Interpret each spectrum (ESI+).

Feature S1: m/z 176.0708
{"ions": {"102.0551": 10, "125.0023": 5, "130.0650": [100, "C9H8N+ indolylmethyl (quinolinium)"], "131.0683": 5, "133.1000": 5, "135.0440": [8, "C8H7O2+ (loss of C2H3N)"], "138.8963": 4, "176.0704": [10, "precursor"]}}
What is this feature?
[M+H]+ of C10H9NO2, probably Indole-3-acetic acid, O=C(O)Cc1c[nH]c2ccccc12. RT = 3.2 min.
Possible structures for C10H9NO2 [M+H]+ (probability): Indole-3-acetic acid, O=C(O)Cc1c[nH]c2ccccc12: 75% | not listed: 25%

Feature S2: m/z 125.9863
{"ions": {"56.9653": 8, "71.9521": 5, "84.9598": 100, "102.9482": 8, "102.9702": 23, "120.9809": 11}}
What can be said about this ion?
Likely inorganic or metal-containing ion. RT = 3.2 min

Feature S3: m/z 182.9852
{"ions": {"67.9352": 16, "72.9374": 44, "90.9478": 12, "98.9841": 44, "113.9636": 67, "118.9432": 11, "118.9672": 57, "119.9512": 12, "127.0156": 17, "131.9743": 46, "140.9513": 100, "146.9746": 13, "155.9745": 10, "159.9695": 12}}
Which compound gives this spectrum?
Likely inorganic or metal-containing ion. RT = 3.2 min

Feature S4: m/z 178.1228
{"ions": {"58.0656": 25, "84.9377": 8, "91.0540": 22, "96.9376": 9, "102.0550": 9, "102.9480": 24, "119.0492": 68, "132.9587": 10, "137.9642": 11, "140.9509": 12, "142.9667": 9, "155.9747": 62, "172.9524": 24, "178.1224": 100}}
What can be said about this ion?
The ion is C11H16NO+. This scan alone may not settle the call. RT = 3.3 min

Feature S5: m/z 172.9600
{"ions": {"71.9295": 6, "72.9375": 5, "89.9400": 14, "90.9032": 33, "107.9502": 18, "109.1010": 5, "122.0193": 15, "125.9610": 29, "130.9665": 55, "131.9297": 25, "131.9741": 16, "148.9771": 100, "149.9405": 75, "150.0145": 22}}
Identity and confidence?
Likely inorganic or metal-containing ion. RT = 3.3 min

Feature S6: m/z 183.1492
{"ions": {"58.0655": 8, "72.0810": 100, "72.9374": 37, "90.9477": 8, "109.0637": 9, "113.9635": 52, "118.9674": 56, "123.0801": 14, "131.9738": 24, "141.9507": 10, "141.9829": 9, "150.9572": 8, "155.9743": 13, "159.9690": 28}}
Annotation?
Best ion formula, uncertain: C10H19N2O+. Much of the strong signal is not assigned to this ion. RT = 3.4 min

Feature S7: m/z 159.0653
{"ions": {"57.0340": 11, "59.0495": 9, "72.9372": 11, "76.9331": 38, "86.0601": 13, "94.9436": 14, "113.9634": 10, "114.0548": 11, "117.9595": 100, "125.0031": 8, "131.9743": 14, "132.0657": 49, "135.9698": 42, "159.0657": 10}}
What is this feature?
Best ion formula, uncertain: C7H11O4+. This scan alone may not settle the call. Much of the strong signal is not assigned to this ion. RT = 3.4 min

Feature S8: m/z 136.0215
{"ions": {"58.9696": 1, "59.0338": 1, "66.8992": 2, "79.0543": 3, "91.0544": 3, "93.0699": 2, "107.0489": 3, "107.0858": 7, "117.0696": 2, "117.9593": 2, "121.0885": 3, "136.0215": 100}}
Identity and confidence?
Best ion formula, uncertain: C7H6NS+. RT = 3.4 min

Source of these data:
Species: Rattus norvegicus
Acquired on: Q Exactive
Preparation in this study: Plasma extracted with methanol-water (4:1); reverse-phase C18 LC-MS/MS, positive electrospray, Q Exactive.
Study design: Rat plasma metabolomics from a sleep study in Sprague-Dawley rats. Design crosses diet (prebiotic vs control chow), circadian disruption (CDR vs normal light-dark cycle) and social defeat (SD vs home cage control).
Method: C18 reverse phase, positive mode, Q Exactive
Light cycle: circadian disruption
Material: blood plasma
Time: day 60
Strain: Sprague-Dawley
Latitude and longitude as deposited: 40.10 N, 102.50 W
Treatment: prebiotic diet
Extract: methanol-water (4:1)
Title: ONR Primary - Rat - plasma
